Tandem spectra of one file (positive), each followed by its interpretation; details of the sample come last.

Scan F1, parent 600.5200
DOMINANT [>25%]: m/z 383.411	439.485 [C30H63O+ (loss of C5H7NO5)]
INTERMEDIATE [5-25%]: m/z 384.067	411.480	582.700
MINOR [<5%]: m/z 440.142
What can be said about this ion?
Composition C35H70NO6+; not identified further. This scan alone may not settle the call. Confidence 0.98. Retention time: 3633 s.

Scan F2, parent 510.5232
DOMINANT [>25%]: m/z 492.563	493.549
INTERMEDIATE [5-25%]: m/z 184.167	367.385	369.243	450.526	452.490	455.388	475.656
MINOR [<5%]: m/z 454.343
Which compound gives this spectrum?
Composition C33H68NO2+; not identified further. This scan alone may not settle the call. Much of the strong signal is not assigned to this ion. Retention time: 3635 s.

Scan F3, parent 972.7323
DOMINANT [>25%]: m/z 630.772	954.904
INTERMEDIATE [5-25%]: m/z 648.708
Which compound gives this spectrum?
Composition C54H102NO13+; not identified further. This scan alone may not settle the call. Much of the strong signal is not assigned to this ion. Retention time: 3646 s.

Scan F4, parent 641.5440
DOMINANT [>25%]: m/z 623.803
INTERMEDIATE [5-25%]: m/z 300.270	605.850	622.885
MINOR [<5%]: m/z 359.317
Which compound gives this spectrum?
Composition C37H73N2O6+; not identified further. This ion alone may not settle the call. Retention time: 3637 s.

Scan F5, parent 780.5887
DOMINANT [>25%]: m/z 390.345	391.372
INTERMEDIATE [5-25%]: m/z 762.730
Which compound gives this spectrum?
Best ion formula, uncertain: C45H83NO7P+. This scan alone may not settle the call. Much of the strong signal is not assigned to this ion. Retention time: 3640 s.

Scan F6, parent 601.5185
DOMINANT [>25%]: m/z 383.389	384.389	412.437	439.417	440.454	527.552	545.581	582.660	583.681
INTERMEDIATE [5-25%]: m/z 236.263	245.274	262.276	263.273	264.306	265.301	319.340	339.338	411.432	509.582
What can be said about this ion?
Best ion formula, uncertain: C39H69O4+. This scan alone may not settle the call. Much of the strong signal is not assigned to this ion. Retention time: 3631 s.

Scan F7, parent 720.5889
DOMINANT [>25%]: m/z 184.111 [C6H19NO3P+]	371.102	579.653
INTERMEDIATE [5-25%]: m/z 702.779	703.869
Annotation?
Best ion formula, uncertain: C40H83NO7P+. Confidence 0.79. Retention time: 3635 s.

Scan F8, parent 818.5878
DOMINANT [>25%]: m/z 184.073 [C5H15NO4P+]
INTERMEDIATE [5-25%]: m/z 156.138 [C9H18NO+]	185.077	186.077	373.241	633.577
Best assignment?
Tentatively the lipid PC 36:2;O2 (C44H84NO10P, [M+H]+). This spectrum alone may not be enough to confirm it. Confidence 0.51. Retention time: 3638 s.

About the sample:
Organism or sample type: Homo sapiens
Acquired on: LTQ Orbitrap Velos
Study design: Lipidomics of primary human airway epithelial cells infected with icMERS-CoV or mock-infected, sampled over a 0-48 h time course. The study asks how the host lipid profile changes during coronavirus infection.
Sample: time: 0 h; treatment: icMERS-CoV infection; method: lipidomics LC-MS/MS positive mode, HSS T3 column, LTQ Orbitrap Velos; material: primary human airway epithelial cells
Project: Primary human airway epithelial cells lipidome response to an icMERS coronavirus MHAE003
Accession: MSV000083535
